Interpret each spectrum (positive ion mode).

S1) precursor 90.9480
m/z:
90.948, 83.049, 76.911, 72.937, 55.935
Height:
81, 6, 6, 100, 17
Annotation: Reads as iron adduct ion (FeH3O2+). This scan alone may not settle the call. Confidence 0.92. tR 8.1 min.

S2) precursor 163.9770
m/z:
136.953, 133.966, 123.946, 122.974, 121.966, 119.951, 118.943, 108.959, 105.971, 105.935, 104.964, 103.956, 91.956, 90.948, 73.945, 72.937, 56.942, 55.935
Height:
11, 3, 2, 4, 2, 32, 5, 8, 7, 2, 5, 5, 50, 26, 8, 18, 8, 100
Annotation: Likely inorganic or metal-containing ion. Confidence 0.80. tR 8.2 min.

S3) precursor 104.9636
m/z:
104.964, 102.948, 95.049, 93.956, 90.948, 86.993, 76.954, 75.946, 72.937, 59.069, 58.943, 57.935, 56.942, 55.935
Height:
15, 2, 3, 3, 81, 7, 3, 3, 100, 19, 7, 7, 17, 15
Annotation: Likely inorganic or metal-containing ion. Confidence 0.80. tR 8.2 min.

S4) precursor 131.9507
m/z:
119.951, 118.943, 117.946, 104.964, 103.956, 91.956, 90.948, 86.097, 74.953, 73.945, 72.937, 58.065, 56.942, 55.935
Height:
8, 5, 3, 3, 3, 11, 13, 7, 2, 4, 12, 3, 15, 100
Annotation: Likely inorganic or metal-containing ion. Confidence 0.80. tR 8.2 min.

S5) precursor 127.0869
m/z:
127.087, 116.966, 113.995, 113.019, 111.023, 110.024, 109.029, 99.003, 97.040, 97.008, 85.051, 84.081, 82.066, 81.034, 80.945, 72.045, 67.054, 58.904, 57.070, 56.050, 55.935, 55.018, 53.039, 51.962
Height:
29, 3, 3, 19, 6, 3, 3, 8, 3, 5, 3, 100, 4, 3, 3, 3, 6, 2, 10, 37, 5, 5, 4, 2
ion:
C6H11N2O+ precursor, -, -, -, -, -, -, -, -, -, -, C5H10N+, C5H8N+, -, -, -, C5H7+, -, C4H9+, C3H6N+, -, C3H3O+, C4H5+, -
Annotation: Ion C6H11N2O+, likely [M+H]+ of C6H10N2O; structure open. Confidence 0.76. tR 8.2 min.
Ranked candidates for C6H10N2O [M+H]+: C=CC1NC(=O)NC1C (in silico): 14%; 4-ethyl-5,6-dihydro-1H-pyrimidin-2-one, CCC1=NC(=O)NCC1: 11%; 5-ethyl-3,4-dihydro-1H-pyrimidin-2-one, CCC1=CNC(=O)NC1: 6%; 5,6-dimethyl-3,4-dihydro-1H-pyrimidin-2-one, CC1=C(C)NC(=O)NC1: 4%; 3,3a,4,5,6,6a-hexahydro-1H-cyclopenta[d]imidazol-2-one, O=C1NC2CCCC2N1: 3%; not listed: 62%

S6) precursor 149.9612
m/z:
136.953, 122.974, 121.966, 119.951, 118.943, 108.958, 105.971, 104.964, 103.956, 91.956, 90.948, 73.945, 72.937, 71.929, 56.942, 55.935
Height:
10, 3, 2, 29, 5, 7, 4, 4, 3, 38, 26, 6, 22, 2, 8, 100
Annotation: Likely inorganic or metal-containing ion. Confidence 0.80. tR 8.2 min.

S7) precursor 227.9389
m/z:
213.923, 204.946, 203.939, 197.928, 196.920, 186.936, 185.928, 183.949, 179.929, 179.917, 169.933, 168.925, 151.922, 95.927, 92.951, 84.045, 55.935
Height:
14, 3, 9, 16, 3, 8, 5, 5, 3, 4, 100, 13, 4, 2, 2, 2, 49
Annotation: Likely inorganic or metal-containing ion. Confidence 0.80. tR 8.2 min.

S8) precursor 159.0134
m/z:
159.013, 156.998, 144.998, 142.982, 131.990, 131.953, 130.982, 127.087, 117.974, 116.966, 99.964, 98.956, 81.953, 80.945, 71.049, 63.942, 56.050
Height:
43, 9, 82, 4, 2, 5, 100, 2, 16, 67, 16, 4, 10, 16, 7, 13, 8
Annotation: Likely inorganic or metal-containing ion. Confidence 0.80. tR 8.2 min.

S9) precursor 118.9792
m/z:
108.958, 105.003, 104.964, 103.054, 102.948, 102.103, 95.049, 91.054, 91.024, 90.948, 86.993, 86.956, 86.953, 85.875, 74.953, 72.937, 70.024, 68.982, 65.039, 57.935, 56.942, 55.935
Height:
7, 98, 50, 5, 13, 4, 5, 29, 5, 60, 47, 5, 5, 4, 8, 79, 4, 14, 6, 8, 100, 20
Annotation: Reads as iron adduct ion (FeC2H7O2+). Confidence 0.97. tR 8.2 min.

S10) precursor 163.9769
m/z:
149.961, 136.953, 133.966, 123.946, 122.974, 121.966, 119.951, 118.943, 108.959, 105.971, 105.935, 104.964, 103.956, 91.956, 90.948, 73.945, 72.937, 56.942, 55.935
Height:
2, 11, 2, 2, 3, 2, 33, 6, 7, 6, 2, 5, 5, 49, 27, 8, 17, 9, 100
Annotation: Likely inorganic or metal-containing ion. Confidence 0.80. tR 8.2 min.

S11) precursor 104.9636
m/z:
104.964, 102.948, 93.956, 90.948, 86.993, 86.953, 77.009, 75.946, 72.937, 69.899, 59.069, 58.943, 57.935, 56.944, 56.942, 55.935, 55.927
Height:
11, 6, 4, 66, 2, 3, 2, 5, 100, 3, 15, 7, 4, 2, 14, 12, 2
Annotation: Likely inorganic or metal-containing ion. Confidence 0.80. tR 8.2 min.

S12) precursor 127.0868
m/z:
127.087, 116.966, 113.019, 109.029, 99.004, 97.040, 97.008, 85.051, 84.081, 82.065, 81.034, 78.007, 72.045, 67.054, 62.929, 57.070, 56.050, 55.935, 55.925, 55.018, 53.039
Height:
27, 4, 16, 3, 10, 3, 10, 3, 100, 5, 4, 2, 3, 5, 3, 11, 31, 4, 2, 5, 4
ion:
C6H11N2O+ precursor, -, -, -, -, -, -, -, C5H10N+, C5H8N+, C5H5O+, -, -, C5H7+, -, C4H9+, C3H6N+, -, -, C3H3O+, -
Annotation: Ion C6H11N2O+, likely [M+H]+ of C6H10N2O; structure open. Confidence 0.76. tR 8.2 min.
Ranked candidates for C6H10N2O [M+H]+: C=CC1NC(=O)NC1C (in silico): 14%; 4-ethyl-5,6-dihydro-1H-pyrimidin-2-one, CCC1=NC(=O)NCC1: 11%; 5-ethyl-3,4-dihydro-1H-pyrimidin-2-one, CCC1=CNC(=O)NC1: 6%; 5,6-dimethyl-3,4-dihydro-1H-pyrimidin-2-one, CC1=C(C)NC(=O)NC1: 4%; 3,3a,4,5,6,6a-hexahydro-1H-cyclopenta[d]imidazol-2-one, O=C1NC2CCCC2N1: 3%; not listed: 62%

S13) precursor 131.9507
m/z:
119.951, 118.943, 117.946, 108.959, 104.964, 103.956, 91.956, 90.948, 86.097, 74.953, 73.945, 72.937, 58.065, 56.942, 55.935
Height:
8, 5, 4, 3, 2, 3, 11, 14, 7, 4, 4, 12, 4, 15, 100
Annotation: Likely inorganic or metal-containing ion. Confidence 0.80. tR 8.2 min.

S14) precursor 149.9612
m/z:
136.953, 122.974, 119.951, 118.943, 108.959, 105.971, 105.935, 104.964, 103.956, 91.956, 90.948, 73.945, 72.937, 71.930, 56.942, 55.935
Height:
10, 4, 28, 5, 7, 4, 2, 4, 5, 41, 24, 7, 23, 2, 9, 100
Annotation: Likely inorganic or metal-containing ion. Confidence 0.80. tR 8.2 min.

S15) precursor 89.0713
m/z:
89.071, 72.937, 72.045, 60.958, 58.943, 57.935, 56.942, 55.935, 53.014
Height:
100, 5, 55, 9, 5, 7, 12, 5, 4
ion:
C3H9N2O+ precursor, -, C3H6NO+, -, -, -, -, -, -
Annotation: Ion C3H9N2O+, likely [M+H]+ of C3H8N2O; structure open. Confidence 0.82. tR 8.2 min.
Ranked candidates for C3H8N2O [M+H]+: 1,1-Dimethylurea, CN(C)C(N)=O: 15%; ethylurea, CCNC(N)=O: 8%; alaninamide, CC(N)C(N)=O: 6%; beta-alaninamide, NCCC(N)=O: 5%; not listed: 66%

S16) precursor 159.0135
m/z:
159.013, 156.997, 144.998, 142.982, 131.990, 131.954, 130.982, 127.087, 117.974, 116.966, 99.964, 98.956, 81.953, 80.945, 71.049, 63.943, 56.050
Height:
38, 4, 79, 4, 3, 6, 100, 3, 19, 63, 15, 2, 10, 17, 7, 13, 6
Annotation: Likely inorganic or metal-containing ion. Confidence 0.80. tR 8.2 min.

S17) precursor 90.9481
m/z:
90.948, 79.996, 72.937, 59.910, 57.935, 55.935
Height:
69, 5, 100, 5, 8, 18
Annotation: Reads as iron adduct ion (FeH3O2+). This scan alone may not settle the call. Confidence 0.92. tR 8.2 min.

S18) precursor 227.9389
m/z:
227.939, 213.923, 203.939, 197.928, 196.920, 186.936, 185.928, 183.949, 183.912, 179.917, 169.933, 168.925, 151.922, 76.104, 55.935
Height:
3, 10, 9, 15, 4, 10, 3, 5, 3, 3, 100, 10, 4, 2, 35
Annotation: Likely inorganic or metal-containing ion. Confidence 0.80. tR 8.2 min.

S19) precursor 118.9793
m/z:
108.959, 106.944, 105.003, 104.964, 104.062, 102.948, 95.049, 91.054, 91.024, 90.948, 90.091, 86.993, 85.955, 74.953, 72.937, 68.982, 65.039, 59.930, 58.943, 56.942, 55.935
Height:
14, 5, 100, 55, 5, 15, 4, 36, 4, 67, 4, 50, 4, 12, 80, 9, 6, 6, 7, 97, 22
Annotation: Reads as iron adduct ion (FeC2H7O2+). Confidence 0.97. tR 8.2 min.

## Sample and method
Sample origin: Mus musculus
MS platform: Orbitrap ID-X
Preparation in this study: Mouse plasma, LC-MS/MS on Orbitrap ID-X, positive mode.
Sample metadata: treatment: Bothrops atrox venom; method: positive mode, Orbitrap ID-X; material: plasma; time: 6 h
Project: Snake Metabolomics bothrops Daboia
